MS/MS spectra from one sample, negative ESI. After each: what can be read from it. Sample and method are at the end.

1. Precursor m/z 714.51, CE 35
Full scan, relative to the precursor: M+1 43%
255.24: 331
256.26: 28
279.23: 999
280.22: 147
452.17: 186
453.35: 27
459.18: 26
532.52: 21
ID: Best ion formula, uncertain: C39H73NO8P-. The call may need more than this one scan. RT = 4092 s

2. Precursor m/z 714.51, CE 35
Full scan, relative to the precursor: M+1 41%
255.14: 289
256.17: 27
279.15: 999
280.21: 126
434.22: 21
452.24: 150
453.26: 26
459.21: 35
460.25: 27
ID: Best ion formula, uncertain: C39H73NO8P-. The call may need more than this one scan. Confidence 0.50. RT = 4064 s

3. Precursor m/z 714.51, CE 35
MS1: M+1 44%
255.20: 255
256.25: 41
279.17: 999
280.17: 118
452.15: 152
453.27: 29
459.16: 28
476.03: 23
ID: Best ion formula, uncertain: C39H73NO8P-. The call may need more than this one scan. Confidence 0.63. RT = 4028 s

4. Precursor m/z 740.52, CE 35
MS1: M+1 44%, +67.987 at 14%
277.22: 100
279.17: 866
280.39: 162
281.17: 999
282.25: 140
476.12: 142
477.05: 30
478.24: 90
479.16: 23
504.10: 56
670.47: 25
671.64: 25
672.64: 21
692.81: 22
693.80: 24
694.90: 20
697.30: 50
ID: Best ion formula, uncertain: C41H75NO8P-. The call may need more than this one scan. RT = 3968 s

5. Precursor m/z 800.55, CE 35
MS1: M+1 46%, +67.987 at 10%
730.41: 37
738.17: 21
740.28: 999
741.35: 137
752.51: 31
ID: Best ion formula, uncertain: C43H79NO10P-. The call may need more than this one scan. RT = 4112 s

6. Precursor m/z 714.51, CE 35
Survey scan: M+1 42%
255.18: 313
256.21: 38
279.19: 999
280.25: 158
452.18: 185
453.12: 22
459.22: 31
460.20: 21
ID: Best ion formula, uncertain: C39H73NO8P-. The call may need more than this one scan. Confidence 0.52. RT = 4010 s

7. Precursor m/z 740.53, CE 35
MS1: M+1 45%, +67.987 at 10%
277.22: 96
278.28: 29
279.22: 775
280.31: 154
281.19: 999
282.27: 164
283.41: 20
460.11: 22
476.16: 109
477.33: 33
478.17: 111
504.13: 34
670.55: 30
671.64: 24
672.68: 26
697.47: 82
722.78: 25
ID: Best ion formula, uncertain: C41H75NO8P-. The call may need more than this one scan. Confidence 0.82. RT = 4060 s

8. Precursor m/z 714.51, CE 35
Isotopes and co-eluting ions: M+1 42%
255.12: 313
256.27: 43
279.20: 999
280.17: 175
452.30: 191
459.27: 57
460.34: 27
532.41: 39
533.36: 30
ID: Best ion formula, uncertain: C39H73NO8P-. The call may need more than this one scan. Confidence 0.55. RT = 4114 s

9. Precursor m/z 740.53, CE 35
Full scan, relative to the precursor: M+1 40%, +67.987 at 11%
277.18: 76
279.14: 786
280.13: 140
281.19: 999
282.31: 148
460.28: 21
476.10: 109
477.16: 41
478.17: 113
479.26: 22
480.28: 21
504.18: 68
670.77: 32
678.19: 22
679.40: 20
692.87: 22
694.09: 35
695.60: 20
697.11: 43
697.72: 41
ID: Best ion formula, uncertain: C41H75NO8P-. The call may need more than this one scan. RT = 3988 s

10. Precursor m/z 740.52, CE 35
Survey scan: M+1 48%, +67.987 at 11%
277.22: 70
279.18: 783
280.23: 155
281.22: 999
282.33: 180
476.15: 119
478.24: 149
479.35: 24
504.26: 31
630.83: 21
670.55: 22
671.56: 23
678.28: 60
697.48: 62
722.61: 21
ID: Best ion formula, uncertain: C41H75NO8P-. The call may need more than this one scan. Confidence 0.79. RT = 4004 s

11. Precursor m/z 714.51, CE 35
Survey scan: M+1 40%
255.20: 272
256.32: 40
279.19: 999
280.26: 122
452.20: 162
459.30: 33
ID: Best ion formula, uncertain: C39H73NO8P-. The call may need more than this one scan. Confidence 0.56. RT = 3972 s

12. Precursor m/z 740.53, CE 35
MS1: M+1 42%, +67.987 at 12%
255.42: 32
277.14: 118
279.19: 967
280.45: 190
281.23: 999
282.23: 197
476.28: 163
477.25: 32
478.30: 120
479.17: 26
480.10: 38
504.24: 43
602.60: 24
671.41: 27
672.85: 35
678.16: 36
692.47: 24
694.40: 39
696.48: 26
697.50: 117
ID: Best ion formula, uncertain: C41H75NO8P-. The call may need more than this one scan. RT = 4042 s

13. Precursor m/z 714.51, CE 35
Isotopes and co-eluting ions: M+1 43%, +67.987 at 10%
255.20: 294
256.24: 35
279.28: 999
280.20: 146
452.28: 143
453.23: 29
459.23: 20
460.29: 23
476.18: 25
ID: Best ion formula, uncertain: C39H73NO8P-. The call may need more than this one scan. RT = 4017 s

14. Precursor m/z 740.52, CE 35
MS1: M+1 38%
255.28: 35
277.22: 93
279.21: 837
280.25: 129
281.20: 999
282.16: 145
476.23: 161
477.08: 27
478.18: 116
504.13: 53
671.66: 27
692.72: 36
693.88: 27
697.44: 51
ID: Best ion formula, uncertain: C41H75NO8P-. The call may need more than this one scan. Confidence 0.84. RT = 4112 s

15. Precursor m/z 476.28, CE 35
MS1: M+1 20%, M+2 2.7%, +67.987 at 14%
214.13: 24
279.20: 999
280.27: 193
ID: Best ion formula, uncertain: C23H43NO7P-. The call may need more than this one scan. Confidence 0.67. RT = 4019 s

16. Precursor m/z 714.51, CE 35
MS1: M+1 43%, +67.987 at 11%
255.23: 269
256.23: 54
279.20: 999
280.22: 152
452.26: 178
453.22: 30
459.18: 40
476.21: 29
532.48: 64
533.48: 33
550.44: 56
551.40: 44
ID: Best ion formula, uncertain: C39H73NO8P-. The call may need more than this one scan. Confidence 0.62. RT = 4151 s

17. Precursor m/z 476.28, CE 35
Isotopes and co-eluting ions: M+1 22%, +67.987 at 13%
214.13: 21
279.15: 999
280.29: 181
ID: Best ion formula, uncertain: C23H43NO7P-. The call may need more than this one scan. Confidence 0.76. RT = 4017 s

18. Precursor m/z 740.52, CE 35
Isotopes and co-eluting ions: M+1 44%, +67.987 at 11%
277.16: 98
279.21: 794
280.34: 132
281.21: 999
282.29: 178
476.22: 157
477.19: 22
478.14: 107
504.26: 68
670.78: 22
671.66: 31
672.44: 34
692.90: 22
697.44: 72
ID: Best ion formula, uncertain: C41H75NO8P-. The call may need more than this one scan. Confidence 0.79. RT = 3977 s

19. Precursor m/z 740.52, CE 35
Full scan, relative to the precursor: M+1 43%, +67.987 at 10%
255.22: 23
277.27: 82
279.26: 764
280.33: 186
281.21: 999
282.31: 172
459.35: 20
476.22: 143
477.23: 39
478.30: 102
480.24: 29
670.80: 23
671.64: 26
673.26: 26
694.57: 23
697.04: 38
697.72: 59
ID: Best ion formula, uncertain: C41H75NO8P-. The call may need more than this one scan. RT = 4053 s

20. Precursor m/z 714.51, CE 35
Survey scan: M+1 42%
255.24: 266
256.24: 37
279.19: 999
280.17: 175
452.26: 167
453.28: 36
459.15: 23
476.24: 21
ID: Best ion formula, uncertain: C39H73NO8P-. The call may need more than this one scan. Confidence 0.56. RT = 3984 s

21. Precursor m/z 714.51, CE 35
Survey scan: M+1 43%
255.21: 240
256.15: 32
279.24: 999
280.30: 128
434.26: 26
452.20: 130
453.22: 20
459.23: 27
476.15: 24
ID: Best ion formula, uncertain: C39H73NO8P-. The call may need more than this one scan. RT = 3986 s

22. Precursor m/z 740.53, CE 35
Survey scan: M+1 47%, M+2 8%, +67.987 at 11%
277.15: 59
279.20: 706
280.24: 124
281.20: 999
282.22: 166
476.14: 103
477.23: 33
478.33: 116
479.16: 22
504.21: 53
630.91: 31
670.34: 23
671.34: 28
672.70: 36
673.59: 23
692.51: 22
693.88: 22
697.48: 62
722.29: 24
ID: Best ion formula, uncertain: C41H75NO8P-. The call may need more than this one scan. Confidence 0.82. RT = 4002 s
